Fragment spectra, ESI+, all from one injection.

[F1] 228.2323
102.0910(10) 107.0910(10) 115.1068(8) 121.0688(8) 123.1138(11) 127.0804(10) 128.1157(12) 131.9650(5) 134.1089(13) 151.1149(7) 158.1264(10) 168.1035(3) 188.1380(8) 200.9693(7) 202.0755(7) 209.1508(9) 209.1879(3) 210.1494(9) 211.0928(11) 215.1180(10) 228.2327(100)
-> Ion formula probably C14H30NO+. This scan alone may not settle the call. It comes off at 6.6 min.

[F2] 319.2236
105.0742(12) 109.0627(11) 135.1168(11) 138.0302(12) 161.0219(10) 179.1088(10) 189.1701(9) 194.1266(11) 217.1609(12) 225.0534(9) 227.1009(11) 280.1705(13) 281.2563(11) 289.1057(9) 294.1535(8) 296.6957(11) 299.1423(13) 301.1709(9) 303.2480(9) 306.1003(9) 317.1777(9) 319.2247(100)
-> Small ions: 135.1168 C10H15+. It comes off at 6.7 min.

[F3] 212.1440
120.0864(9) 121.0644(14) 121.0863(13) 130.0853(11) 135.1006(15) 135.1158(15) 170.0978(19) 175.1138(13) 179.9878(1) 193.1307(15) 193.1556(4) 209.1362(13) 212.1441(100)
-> Ion formula probably C15H18N+. This scan alone may not settle the call. It comes off at 6.7 min.

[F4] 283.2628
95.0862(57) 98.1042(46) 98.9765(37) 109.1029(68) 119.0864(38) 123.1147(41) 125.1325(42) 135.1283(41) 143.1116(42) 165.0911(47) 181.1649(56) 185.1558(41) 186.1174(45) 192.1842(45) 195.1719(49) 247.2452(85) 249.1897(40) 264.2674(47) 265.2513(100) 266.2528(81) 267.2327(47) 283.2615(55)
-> The ion is C18H35O2+. Some main peaks are unassigned, so the spectrum may be mixed. It comes off at 6.7 min.

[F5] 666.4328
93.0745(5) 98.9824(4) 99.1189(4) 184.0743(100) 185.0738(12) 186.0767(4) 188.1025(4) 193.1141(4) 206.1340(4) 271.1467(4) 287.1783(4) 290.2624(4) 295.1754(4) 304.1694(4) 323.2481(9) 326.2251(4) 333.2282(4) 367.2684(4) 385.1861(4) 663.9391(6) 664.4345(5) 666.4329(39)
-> Ion formula probably C33H65NO10P+. It comes off at 6.7 min.
Assigned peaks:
  184.0743 = C5H15NO4P+
  295.1754 = C13H27O7+
  666.4329 = precursor

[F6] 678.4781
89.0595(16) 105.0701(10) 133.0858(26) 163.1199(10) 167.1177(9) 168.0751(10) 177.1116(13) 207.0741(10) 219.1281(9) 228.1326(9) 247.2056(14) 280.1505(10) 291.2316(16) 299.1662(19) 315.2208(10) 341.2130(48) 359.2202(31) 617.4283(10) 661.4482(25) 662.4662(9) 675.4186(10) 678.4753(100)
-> Ion formula probably C35H68NO11+. It comes off at 6.7 min.
Assigned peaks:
  89.0595 = C4H9O2+
  105.0701 = C8H9+
  133.0858 = C6H13O3+
  177.1116 = C8H17O4+
  247.2056 = C17H27O+
  291.2316 = C19H31O2+
  299.1662 = C22H21N+•
  315.2208 = C20H29NO2+•
  341.2130 = C22H29O3+
  359.2202 = C22H31O4+
  617.4283 = C33H61O10+ (loss of C2H7NO)
  661.4482 = C35H65O11+ (loss of NH3)
  678.4753 = precursor

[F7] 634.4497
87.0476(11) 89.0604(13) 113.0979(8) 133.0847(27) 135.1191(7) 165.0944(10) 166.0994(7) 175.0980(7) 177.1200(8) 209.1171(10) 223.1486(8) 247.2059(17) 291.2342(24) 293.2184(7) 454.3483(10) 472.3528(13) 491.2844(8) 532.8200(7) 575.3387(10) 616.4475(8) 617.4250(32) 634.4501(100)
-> The ion is C33H64NO10+. This scan alone may not settle the call. It comes off at 6.7 min.

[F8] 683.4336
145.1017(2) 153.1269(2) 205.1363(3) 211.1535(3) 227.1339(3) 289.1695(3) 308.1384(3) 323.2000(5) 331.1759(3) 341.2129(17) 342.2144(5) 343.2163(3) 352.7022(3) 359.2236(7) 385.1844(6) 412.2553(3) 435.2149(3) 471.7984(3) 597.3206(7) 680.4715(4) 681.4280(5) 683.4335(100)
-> Ion formula probably C35H64NaO11+. This ion alone may not settle the call. It comes off at 6.7 min.

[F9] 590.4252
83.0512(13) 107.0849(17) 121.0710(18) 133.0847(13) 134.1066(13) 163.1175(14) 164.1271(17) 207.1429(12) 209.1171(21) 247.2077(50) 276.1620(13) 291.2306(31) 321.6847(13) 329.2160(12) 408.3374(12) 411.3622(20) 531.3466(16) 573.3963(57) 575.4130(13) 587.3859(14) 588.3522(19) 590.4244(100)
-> Ion formula probably C31H60NO9+. It comes off at 6.7 min.

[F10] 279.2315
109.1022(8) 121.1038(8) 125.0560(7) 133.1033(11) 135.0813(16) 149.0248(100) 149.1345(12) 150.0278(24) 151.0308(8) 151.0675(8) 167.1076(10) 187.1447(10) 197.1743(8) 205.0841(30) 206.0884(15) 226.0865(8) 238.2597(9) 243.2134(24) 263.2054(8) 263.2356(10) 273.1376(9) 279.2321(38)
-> Ion formula probably C18H31O2+. Some main peaks are unassigned, so the spectrum may be mixed. It comes off at 6.7 min.

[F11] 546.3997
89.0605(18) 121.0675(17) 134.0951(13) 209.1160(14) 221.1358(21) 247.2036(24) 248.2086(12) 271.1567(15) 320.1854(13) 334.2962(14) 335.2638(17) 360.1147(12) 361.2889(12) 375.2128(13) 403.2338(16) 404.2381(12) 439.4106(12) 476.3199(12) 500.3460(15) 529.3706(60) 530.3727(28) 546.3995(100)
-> Ion formula probably C29H56NO8+. This scan alone may not settle the call. It comes off at 6.7 min.

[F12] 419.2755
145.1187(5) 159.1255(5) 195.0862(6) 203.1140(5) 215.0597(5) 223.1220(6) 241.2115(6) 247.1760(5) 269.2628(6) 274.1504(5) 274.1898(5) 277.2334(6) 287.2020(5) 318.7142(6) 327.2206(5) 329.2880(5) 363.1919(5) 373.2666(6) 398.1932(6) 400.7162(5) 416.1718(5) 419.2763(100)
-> Ion formula probably C23H40NaO5+. This ion alone may not settle the call. It comes off at 6.8 min.

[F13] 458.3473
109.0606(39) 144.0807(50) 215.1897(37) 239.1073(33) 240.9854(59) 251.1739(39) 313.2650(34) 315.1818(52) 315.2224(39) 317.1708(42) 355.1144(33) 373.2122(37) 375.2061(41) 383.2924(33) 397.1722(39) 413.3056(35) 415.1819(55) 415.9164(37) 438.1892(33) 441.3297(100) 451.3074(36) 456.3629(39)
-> Ion formula probably C25H48NO6+. This scan alone may not settle the call. Some main peaks are unassigned, so the spectrum may be mixed. It comes off at 6.8 min.

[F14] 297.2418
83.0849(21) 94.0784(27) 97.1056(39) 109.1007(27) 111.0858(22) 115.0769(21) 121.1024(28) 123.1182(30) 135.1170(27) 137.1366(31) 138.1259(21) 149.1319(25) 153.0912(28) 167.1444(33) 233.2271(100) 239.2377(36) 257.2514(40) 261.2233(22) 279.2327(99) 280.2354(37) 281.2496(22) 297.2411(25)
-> Ion formula probably C18H33O3+. It comes off at 6.8 min.

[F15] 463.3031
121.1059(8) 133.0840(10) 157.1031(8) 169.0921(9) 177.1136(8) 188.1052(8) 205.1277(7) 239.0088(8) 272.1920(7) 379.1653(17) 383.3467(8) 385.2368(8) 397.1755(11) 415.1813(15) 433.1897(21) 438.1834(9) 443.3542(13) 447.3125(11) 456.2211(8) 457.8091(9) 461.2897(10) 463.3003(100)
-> Ion formula probably C25H44NaO6+. This ion alone may not settle the call. It comes off at 6.8 min.

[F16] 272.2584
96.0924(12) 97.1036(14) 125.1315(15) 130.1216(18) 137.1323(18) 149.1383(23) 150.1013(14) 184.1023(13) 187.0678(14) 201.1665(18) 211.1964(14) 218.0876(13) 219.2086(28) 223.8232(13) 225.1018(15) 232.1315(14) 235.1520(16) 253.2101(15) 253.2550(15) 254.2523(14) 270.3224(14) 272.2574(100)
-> The ion is C16H34NO2+. Some main peaks are unassigned, so the spectrum may be mixed. It comes off at 6.8 min.

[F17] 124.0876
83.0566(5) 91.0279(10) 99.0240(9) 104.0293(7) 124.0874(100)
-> Ion formula probably C6H10N3+. This scan alone may not settle the call. It comes off at 6.8 min.

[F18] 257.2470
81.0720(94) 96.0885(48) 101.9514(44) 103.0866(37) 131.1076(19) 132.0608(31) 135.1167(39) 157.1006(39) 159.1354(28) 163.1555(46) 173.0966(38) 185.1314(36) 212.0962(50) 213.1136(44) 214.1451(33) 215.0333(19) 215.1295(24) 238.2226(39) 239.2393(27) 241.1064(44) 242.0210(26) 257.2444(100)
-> Small ions: 131.1076 C7H15O2+. It comes off at 6.8 min.

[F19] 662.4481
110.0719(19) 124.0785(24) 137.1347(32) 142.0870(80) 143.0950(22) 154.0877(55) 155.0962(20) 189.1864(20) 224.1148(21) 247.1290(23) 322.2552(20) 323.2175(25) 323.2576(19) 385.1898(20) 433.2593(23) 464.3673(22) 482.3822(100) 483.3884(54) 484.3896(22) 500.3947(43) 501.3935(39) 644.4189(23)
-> Losses from the precursor: C6H10O5 to 500.3947, C6H12O6 to 482.3822. Small ions: 142.0870 C7H12NO2+. It comes off at 6.8 min.

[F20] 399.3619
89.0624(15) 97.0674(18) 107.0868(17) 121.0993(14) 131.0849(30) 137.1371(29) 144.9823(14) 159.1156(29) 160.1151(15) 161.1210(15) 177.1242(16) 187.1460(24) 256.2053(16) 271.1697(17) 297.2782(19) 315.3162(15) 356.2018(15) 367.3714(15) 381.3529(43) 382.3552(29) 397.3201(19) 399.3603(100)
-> Ion formula probably C28H47O+. Some main peaks are unassigned, so the spectrum may be mixed. It comes off at 6.9 min.

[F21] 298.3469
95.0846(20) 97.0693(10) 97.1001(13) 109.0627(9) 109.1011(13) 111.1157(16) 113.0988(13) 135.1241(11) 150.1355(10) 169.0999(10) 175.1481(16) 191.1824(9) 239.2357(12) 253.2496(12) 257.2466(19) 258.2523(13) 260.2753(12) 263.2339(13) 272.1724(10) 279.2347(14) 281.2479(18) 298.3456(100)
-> Ion formula probably C20H44N+. It comes off at 6.9 min.

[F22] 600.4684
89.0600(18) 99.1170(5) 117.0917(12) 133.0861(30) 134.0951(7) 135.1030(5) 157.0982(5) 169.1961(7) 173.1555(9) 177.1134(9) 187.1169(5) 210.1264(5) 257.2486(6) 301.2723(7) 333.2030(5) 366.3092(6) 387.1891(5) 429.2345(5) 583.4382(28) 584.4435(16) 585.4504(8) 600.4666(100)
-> [M+NH4]+ of C30H62O10; a weak lead is Polidocanol, CCCCCCCCCCCCOCCOCCOCCOCCOCCOCCOCCOCCOCCO or something close to it. It comes off at 6.9 min.

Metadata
Sample origin: Homo sapiens
Acquired on: maXis
Preparation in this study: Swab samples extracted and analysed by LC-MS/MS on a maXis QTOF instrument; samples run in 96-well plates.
This injection: material: skin of right hand
Data set: Amazon skin and environmental samples
Tags: Amazon, skin, environment
